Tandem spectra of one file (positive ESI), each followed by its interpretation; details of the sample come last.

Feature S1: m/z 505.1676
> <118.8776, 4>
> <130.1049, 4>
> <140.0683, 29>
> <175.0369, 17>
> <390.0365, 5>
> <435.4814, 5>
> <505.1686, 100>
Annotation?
Composition C23H30NaO11+; not identified further. A better scan would help confirm this. tR 0.7 min.

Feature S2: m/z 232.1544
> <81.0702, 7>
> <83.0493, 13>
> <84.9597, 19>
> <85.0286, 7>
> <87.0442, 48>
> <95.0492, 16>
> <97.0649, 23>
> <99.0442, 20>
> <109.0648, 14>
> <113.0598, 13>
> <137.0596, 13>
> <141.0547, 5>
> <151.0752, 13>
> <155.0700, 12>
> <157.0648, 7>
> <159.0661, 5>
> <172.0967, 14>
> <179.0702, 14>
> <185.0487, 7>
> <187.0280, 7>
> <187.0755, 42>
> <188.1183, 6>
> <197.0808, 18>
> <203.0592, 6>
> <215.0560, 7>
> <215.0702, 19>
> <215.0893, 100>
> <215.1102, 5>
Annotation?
Likely formula C11H18O4 ([M+NH4]+, ion C11H22NO4+). Much of the strong signal is not assigned to this ion. tR 0.7 min.

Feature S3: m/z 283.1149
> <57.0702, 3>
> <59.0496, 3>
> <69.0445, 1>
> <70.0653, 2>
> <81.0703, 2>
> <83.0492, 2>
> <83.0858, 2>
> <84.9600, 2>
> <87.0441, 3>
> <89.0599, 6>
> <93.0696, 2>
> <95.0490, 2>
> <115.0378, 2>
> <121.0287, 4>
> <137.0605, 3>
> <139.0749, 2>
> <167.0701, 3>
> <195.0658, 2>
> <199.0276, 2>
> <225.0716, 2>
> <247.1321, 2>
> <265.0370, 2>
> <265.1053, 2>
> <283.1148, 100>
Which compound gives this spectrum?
Precursor loses H2O to 265.1053. Formula candidates: C10H15N6O4+ (73% of fragment height). The first would be C10H14N6O4 as [M+H]+. Under C10H15N6O4+: peaks explained: 265.1053 C10H13N6O3+, 95.0490 C6H7O+, 89.0599 C4H9O2+, 87.0441 C4H7O2+, 83.0858 C6H11+, 83.0492 C5H7O+, 81.0703 C6H9+, 70.0653 C4H8N+, 69.0445 C3H5N2+, 59.0496 C3H7O+, 57.0702 C4H9+. tR 0.7 min.

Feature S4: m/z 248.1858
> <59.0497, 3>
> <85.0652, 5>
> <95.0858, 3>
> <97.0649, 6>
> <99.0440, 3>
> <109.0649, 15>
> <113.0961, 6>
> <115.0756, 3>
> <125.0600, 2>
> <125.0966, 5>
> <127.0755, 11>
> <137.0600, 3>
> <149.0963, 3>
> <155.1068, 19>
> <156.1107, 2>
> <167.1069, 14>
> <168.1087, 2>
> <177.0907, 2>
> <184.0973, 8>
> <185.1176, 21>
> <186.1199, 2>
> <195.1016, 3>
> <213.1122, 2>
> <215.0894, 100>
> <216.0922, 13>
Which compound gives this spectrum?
Likely formula C12H22O4 ([M+NH4]+, ion C12H26NO4+). tR 0.7 min.

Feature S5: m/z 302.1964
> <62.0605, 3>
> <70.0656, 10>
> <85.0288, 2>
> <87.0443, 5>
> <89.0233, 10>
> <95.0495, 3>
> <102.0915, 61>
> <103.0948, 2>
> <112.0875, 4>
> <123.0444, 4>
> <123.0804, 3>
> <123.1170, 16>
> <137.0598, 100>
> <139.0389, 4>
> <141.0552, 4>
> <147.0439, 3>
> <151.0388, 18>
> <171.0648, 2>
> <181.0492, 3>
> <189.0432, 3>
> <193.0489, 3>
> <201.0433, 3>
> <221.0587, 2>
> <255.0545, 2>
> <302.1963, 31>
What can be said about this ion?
Likely formula C15H27NO5 ([M+H]+, ion C15H28NO5+). A better scan would help confirm this. tR 0.7 min.
Peak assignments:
- 70.0656 C4H8N+
- 87.0443 C4H7O2+
- 89.0233 C3H5O3+
- 102.0915 C5H12NO+
- 123.0444 C7H7O2+
- 123.1170 C9H15+
- 137.0598 C8H9O2+
- 139.0389 C7H7O3+
- 141.0552 C7H9O3+
- 151.0388 C8H7O3+
- 302.1963 C15H28NO5+ (precursor)
Possible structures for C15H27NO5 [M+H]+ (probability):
- CC1(C)CC(OC(=O)CCC(=O)O)CC(C)(C)N1CCO, p=42%
- CCON1C(C)(C)CC(OC(=O)CCC(=O)O)CC1(C)C, p=3%
- something else, p=55%

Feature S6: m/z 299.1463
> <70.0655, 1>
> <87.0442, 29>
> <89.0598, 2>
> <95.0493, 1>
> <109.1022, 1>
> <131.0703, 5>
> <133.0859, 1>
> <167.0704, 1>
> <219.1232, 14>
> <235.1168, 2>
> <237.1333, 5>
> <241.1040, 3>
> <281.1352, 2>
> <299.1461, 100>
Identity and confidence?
Ion formula probably C13H24NaO6+. A better scan would help confirm this. tR 0.7 min.
Peak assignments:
- 87.0442 C4H7O2+
- 89.0598 C4H9O2+
- 95.0493 C6H7O+
- 109.1022 C8H13+
- 131.0703 C6H11O3+
- 133.0859 C6H13O3+
- 219.1232 C10H19O5+
- 235.1168 C10H19O6+
- 237.1333 C10H21O6+
- 241.1040 C10H18NaO5+
- 281.1352 C13H22NaO5+
- 299.1461 C13H24NaO6+ (precursor)

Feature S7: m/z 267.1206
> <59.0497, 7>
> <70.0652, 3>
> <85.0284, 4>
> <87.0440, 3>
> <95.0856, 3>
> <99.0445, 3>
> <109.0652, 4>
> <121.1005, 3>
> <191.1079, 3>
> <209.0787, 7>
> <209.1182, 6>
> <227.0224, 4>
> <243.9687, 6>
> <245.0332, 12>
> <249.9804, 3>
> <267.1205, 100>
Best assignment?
Small ions: 121.1005 C9H13+, 109.0652 C7H9O+, 99.0445 C5H7O2+, 95.0856 C7H11+, 87.0440 C4H7O2+, 85.0284 C4H5O2+, 70.0652 C4H8N+, 59.0497 C3H7O+. Often a marker: 70.0652 (proline immonium); isomers are possible. tR 0.7 min.

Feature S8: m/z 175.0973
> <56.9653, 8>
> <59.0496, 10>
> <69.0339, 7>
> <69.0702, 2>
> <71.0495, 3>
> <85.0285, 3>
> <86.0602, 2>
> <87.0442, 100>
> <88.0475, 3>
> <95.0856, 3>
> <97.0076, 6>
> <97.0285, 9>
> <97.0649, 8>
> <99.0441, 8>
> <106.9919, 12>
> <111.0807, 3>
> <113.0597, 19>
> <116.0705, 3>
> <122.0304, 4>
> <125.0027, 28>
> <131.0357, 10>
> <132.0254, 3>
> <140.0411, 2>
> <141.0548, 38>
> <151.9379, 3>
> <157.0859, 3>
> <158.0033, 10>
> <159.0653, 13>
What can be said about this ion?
Likely formula C8H14O4 ([M+H]+, ion C8H15O4+). tR 0.7 min.
Peak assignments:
- 59.0496 C3H7O+
- 69.0339 C4H5O+
- 87.0442 C4H7O2+
- 97.0285 C5H5O2+
- 97.0649 C6H9O+
- 99.0441 C5H7O2+
- 113.0597 C6H9O2+
- 141.0548 C7H9O3+
- 159.0653 C7H11O4+

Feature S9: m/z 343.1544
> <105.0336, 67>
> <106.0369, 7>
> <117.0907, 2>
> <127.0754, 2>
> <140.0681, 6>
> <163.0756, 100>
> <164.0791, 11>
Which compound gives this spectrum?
Tentatively Di(propylene glycol) dibenzoate, CC(COCC(C)OC(=O)c1ccccc1)OC(=O)c1ccccc1 (C20H22O5, [M+H]+). tR 0.7 min.
Peak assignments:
- 105.0336 C7H5O+
- 163.0756 C10H11O2+
Possible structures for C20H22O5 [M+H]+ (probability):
- Di(propylene glycol) dibenzoate, CC(COCC(C)OC(=O)c1ccccc1)OC(=O)c1ccccc1, p=61%
- 2-(2-benzoyloxypropoxy)propyl benzoate, CC(COC(=O)c1ccccc1)OCC(C)OC(=O)c1ccccc1, p=11%
- 3-(3-benzoyloxypropoxy)propyl benzoate, O=C(OCCCOCCCOC(=O)c1ccccc1)c1ccccc1, p=10%
- 2-(1-benzoyloxypropan-2-yloxy)propyl benzoate, CC(COC(=O)c1ccccc1)OC(C)COC(=O)c1ccccc1, p=9%
- something else, p=9%

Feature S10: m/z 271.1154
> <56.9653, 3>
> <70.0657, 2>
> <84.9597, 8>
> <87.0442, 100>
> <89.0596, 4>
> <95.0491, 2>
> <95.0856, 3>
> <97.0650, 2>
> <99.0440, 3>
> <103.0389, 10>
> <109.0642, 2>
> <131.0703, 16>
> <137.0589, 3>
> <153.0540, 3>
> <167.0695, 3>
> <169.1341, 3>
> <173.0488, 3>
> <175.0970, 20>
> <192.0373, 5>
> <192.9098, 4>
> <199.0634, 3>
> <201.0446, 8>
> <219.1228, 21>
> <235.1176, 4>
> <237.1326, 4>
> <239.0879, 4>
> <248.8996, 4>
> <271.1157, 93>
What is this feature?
Ion formula probably C11H20NaO6+. tR 0.7 min.
Peak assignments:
- 87.0442 C4H7O2+
- 103.0389 C4H7O3+
- 131.0703 C6H11O3+
- 175.0970 C8H15O4+
- 219.1228 C10H19O5+
- 271.1157 C11H20NaO6+ (precursor)

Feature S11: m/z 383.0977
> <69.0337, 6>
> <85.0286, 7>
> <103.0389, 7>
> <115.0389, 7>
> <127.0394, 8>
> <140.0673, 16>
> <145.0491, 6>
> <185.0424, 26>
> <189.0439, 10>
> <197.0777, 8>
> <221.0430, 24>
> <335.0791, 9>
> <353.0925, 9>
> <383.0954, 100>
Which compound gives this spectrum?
Likely formula C15H20O10 ([M+Na]+, ion C15H20NaO10+). tR 0.8 min.
Peak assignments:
- 69.0337 C4H5O+
- 85.0286 C4H5O2+
- 103.0389 C4H7O3+
- 115.0389 C5H7O3+
- 127.0394 C6H7O3+
- 145.0491 C6H9O4+
- 185.0424 C6H10NaO5+
- 197.0777 C8H14NaO4+
- 221.0430 C9H10NaO5+
- 383.0954 C15H20NaO10+ (precursor)

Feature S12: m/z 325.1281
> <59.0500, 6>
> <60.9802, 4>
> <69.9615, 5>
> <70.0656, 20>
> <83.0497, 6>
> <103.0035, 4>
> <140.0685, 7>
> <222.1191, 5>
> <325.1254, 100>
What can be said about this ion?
Small ions: 103.0035 C3H3O4+, 83.0497 C5H7O+, 70.0656 C4H8N+, 59.0500 C3H7O+. Often a marker: 70.0656 (proline immonium); isomers are possible. tR 0.8 min.

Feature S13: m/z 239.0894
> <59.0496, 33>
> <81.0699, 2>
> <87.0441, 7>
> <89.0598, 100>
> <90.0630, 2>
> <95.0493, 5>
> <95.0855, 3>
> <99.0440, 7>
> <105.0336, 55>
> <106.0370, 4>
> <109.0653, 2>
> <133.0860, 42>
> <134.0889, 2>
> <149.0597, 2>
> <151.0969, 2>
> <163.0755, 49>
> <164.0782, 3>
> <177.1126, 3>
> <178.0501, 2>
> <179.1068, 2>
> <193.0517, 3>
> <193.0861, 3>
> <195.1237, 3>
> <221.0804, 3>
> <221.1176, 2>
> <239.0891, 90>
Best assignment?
Ion formula probably C10H16NaO5+. A better scan would help confirm this. tR 0.8 min.
Peak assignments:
- 59.0496 C3H7O+
- 87.0441 C4H7O2+
- 89.0598 C4H9O2+
- 95.0493 C6H7O+
- 99.0440 C5H7O2+
- 105.0336 C7H5O+
- 133.0860 C6H13O3+
- 163.0755 C10H11O2+
- 239.0891 C10H16NaO5+ (precursor)

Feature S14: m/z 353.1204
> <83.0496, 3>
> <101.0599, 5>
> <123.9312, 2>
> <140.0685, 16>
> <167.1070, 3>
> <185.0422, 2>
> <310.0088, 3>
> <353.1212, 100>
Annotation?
Composition C15H22NaO8+; not identified further. A better scan would help confirm this. tR 0.8 min.

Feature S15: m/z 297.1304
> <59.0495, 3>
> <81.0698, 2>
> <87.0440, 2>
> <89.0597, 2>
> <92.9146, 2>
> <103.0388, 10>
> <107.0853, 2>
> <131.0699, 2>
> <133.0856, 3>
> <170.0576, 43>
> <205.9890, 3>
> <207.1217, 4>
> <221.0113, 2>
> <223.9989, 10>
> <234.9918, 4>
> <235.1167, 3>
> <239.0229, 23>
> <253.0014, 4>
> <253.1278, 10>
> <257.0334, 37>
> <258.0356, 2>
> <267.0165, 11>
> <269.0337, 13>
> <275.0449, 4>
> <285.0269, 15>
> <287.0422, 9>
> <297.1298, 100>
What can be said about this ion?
Small ions: 103.0388 C4H7O3+, 89.0597 C4H9O2+, 81.0698 C6H9+, 59.0495 C3H7O+. tR 0.8 min.

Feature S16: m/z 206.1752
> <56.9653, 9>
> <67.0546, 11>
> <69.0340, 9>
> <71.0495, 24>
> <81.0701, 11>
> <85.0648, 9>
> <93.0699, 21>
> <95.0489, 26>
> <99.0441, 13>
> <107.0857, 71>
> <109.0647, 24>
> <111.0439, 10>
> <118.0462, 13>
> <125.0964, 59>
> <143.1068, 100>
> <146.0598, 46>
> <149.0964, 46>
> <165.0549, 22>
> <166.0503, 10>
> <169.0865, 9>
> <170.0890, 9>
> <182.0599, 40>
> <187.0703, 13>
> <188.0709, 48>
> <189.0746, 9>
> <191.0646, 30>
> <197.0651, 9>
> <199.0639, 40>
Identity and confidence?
Likely formula C10H20O3 ([M+NH4]+, ion C10H24NO3+). tR 0.9 min.
Peak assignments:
- 67.0546 C5H7+
- 69.0340 C4H5O+
- 71.0495 C4H7O+
- 81.0701 C6H9+
- 85.0648 C5H9O+
- 93.0699 C7H9+
- 95.0489 C6H7O+
- 99.0441 C5H7O2+
- 107.0857 C8H11+
- 109.0647 C7H9O+
- 143.1068 C8H15O2+

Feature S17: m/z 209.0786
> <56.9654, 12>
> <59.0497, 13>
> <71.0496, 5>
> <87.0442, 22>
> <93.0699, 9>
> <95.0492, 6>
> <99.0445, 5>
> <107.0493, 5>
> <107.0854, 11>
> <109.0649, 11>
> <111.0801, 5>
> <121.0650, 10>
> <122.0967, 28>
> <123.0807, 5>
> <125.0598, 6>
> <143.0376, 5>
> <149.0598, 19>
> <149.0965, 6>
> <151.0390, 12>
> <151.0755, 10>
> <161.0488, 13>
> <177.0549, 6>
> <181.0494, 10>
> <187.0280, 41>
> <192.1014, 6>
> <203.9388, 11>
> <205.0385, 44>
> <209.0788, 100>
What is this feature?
Ion formula probably C9H14NaO4+. tR 0.9 min.

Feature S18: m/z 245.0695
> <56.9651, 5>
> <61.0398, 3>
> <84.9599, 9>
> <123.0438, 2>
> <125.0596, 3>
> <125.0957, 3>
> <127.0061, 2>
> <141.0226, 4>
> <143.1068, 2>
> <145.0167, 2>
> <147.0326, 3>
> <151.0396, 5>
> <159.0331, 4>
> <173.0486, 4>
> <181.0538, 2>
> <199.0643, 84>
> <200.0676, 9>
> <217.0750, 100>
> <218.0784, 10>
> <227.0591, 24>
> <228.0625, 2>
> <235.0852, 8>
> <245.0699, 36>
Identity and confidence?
Likely metal adduct ion. tR 0.9 min.

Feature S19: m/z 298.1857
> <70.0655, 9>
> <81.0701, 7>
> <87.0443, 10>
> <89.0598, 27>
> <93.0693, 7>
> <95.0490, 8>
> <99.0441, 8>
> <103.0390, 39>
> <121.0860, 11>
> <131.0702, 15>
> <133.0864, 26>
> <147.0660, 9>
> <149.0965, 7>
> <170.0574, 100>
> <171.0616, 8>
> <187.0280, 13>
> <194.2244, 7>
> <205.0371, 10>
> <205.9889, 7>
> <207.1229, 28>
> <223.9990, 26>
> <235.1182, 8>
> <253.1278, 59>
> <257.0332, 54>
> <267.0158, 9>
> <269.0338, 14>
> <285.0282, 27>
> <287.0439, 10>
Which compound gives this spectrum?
Ion formula probably C12H28NO7+. A better scan would help confirm this. tR 0.9 min.

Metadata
Species: Homo sapiens
Instrument: Q Exactive
Study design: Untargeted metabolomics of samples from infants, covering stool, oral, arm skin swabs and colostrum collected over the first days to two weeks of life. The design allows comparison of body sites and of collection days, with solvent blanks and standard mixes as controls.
This injection: material: arm skin swab; extract: ethanol-water (9:1); method: C18 reverse phase, positive ESI, Q Exactive; time: day 1
Keywords: SEED, untargeted metabolomics, fecal
